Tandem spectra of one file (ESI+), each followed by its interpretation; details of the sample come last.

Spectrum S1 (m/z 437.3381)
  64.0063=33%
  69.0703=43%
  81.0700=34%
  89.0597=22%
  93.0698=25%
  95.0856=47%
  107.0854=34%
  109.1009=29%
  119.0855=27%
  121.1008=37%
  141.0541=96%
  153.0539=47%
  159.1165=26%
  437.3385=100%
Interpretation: Small ions: 89.0597 C4H9O2+, 69.0703 C5H9+. Often a marker: 89.0597 (polyethylene glycol unit); isomers are possible. It comes off at 476 s.

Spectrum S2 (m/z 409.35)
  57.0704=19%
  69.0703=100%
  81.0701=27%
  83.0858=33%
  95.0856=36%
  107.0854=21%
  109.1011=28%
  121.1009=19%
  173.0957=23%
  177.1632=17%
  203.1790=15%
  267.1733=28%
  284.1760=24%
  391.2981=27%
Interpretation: Small ions: 83.0858 C6H11+, 69.0703 C5H9+, 57.0704 C4H9+. It comes off at 463 s.

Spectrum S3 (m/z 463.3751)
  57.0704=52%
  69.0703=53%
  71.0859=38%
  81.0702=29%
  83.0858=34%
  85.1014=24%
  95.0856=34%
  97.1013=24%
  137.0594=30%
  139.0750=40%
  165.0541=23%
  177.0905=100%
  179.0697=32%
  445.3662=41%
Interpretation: Small ions: 97.1013 C7H13+, 85.1014 C6H13+, 83.0858 C6H11+, 71.0859 C5H11+, 69.0703 C5H9+, 57.0704 C4H9+. It comes off at 480 s.

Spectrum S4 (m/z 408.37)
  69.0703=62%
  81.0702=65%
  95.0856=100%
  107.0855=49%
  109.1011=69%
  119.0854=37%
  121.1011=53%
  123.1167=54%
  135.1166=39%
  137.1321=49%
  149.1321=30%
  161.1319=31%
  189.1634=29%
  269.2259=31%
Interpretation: Tentative composition C30H47+. What was isolated is the M+1 isotope of that ion. Estimated probability 0.81. It comes off at 478 s.

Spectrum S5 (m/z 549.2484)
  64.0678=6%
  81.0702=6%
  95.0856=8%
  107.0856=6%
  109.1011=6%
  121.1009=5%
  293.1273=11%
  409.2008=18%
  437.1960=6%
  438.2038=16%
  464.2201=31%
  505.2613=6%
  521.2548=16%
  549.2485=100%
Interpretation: Unassigned. It comes off at 472 s.

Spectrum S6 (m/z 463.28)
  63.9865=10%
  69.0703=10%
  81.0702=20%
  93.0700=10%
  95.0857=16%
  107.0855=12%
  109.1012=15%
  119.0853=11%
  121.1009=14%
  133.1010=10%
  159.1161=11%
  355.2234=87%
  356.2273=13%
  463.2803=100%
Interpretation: Small ions: 69.0703 C5H9+. It comes off at 460 s.

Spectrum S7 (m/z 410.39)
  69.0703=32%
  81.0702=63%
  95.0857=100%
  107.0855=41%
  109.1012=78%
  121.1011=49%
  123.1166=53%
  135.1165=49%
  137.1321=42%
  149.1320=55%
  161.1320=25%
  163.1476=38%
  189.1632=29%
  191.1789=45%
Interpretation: Tentative composition C30H49+. What was isolated is the M+1 isotope of that ion. Estimated probability 0.83. It comes off at 474 s.

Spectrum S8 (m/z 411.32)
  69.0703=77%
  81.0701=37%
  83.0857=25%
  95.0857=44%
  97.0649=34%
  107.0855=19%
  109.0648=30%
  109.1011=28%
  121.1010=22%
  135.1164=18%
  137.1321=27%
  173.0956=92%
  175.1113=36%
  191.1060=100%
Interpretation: Small ions: 83.0857 C6H11+, 69.0703 C5H9+. It comes off at 471 s.

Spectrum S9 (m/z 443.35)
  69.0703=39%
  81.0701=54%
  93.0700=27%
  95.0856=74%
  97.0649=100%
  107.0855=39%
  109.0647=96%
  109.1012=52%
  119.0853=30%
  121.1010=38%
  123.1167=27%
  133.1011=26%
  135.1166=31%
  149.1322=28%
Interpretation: Small ions: 69.0703 C5H9+. It comes off at 461 s.

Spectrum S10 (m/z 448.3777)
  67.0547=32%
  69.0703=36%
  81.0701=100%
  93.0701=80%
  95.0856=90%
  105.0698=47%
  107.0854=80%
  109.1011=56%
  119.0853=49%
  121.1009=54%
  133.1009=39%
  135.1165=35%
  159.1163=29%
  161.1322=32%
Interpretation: Small ions: 69.0703 C5H9+, 67.0547 C5H7+. It comes off at 470 s.

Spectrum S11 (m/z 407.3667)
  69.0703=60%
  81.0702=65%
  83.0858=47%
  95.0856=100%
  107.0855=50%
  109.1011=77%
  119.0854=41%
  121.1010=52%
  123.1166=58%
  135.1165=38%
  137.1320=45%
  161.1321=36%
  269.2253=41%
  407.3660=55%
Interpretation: Small ions: 83.0858 C6H11+, 69.0703 C5H9+. It comes off at 480 s.

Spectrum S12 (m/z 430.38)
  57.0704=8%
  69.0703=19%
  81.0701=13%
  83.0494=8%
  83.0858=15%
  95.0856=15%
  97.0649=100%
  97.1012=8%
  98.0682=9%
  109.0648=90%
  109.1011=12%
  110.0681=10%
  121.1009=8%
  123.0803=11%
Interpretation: C29H49O2+; most likely C29H48O2 as [M+H]+. No structure assigned. What was isolated is the M+1 isotope of that ion. Estimated probability 0.73. It comes off at 470 s.

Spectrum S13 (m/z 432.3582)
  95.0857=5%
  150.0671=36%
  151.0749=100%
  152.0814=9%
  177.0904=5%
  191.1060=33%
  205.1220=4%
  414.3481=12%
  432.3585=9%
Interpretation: Unassigned. It comes off at 477 s.

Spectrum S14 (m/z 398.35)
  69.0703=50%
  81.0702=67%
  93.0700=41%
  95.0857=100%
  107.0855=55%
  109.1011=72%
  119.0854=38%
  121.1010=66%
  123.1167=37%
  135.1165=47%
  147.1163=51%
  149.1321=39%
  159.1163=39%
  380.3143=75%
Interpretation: Small ions: 69.0703 C5H9+. It comes off at 466 s.

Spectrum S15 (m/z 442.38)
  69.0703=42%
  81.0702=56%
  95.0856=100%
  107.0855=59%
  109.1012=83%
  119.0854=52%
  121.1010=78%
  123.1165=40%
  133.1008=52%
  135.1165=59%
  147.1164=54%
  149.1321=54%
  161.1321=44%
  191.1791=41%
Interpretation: C30H49O2+; most likely C30H48O2 as [M+H]+. No structure assigned. Class: Prenol lipids. What was isolated is the M+1 isotope of that ion. Estimated probability 0.85. It comes off at 460 s.

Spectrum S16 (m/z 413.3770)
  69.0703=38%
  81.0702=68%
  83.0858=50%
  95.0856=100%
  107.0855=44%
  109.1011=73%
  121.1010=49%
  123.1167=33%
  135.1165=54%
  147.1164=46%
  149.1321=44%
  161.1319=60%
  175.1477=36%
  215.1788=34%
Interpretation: Small ions: 83.0858 C6H11+, 69.0703 C5H9+. It comes off at 463 s.

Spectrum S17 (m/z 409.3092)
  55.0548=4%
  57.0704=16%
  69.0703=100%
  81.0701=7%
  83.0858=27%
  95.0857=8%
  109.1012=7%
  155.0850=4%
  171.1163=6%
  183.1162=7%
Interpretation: Small ions: 83.0858 C6H11+, 69.0703 C5H9+, 57.0704 C4H9+. It comes off at 469 s.

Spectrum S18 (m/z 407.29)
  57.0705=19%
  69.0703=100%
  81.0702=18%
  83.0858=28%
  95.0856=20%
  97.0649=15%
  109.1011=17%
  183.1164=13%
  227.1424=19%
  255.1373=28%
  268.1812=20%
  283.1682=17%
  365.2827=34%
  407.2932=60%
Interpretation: Small ions: 83.0858 C6H11+, 69.0703 C5H9+, 57.0705 C4H9+. It comes off at 469 s.

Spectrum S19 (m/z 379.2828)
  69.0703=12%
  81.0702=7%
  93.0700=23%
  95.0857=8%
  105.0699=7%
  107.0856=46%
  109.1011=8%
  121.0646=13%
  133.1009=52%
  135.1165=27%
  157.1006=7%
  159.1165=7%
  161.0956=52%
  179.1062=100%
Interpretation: Small ions: 69.0703 C5H9+. It comes off at 463 s.

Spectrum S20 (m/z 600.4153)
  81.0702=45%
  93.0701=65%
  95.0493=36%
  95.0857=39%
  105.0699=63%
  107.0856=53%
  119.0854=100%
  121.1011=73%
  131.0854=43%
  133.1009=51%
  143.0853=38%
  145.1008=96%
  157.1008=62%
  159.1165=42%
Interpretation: Tentative composition C40H55O4+. Class: Prenol lipids. What was isolated is the M+1 isotope of that ion. Estimated probability 0.87. It comes off at 478 s.

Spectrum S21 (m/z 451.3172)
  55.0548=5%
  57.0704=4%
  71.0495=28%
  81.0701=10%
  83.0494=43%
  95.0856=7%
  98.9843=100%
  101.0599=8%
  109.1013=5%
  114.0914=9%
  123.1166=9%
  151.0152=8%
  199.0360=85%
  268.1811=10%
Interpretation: Small ions: 55.0548 C4H7+. It comes off at 475 s.

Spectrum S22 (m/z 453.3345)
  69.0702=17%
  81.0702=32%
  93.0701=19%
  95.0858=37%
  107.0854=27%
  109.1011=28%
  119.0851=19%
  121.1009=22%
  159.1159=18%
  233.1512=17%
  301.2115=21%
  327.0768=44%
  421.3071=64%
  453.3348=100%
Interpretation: Small ions: 69.0702 C5H9+. It comes off at 466 s.

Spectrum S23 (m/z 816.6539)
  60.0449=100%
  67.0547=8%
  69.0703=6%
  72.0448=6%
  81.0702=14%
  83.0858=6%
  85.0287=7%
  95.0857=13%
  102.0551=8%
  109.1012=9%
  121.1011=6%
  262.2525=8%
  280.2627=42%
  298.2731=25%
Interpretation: Small ions: 102.0551 C4H8NO2+, 83.0858 C6H11+, 72.0448 C3H6NO+, 69.0703 C5H9+, 67.0547 C5H7+, 60.0449 C2H6NO+. It comes off at 478 s.

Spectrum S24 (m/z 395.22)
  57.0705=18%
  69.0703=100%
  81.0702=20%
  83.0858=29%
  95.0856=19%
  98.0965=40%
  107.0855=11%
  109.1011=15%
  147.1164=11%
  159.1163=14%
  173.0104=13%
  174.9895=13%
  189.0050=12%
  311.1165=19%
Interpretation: Small ions: 98.0965 C6H12N+, 83.0858 C6H11+, 69.0703 C5H9+, 57.0705 C4H9+. It comes off at 464 s.

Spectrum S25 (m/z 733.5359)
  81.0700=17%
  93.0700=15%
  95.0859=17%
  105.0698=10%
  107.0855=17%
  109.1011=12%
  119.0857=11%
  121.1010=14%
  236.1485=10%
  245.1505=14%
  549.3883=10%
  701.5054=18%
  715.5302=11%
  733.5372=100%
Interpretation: No confident match or formula. It comes off at 476 s.

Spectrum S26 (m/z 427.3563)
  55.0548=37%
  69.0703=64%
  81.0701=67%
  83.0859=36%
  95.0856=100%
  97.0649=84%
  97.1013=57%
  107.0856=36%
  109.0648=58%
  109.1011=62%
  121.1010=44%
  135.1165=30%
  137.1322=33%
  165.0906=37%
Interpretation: Small ions: 97.1013 C7H13+, 83.0859 C6H11+, 69.0703 C5H9+, 55.0548 C4H7+. It comes off at 467 s.

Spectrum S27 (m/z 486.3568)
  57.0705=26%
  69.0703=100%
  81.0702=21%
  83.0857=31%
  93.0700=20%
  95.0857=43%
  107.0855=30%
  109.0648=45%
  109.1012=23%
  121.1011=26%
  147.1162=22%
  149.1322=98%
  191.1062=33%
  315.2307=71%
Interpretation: Small ions: 83.0857 C6H11+, 69.0703 C5H9+, 57.0705 C4H9+. It comes off at 461 s.

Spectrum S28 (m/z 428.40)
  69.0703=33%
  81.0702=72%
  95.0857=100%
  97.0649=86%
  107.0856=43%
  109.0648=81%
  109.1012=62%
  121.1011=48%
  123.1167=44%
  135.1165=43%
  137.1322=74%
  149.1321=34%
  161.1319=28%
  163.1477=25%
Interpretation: Tentative composition C30H51O+. What was isolated is the M+1 isotope of that ion. Estimated probability 0.76. It comes off at 475 s.

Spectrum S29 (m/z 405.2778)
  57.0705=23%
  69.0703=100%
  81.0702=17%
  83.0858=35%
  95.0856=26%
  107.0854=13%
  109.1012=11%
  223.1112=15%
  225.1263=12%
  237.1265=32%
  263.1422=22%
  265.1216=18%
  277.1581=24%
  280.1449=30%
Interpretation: Small ions: 83.0858 C6H11+, 69.0703 C5H9+, 57.0705 C4H9+. It comes off at 465 s.

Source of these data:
Source: Euphorbiaceae
Instrument: Q-Exactive Plus
Preparation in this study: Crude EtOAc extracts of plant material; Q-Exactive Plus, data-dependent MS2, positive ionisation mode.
Extract: ethyl acetate
Method: Q-Exactive Plus, ddMS2, positive mode
Setting: New Caledonia
Material: plant crude extract
Title: New Caledonian Euphorbiaceae part1
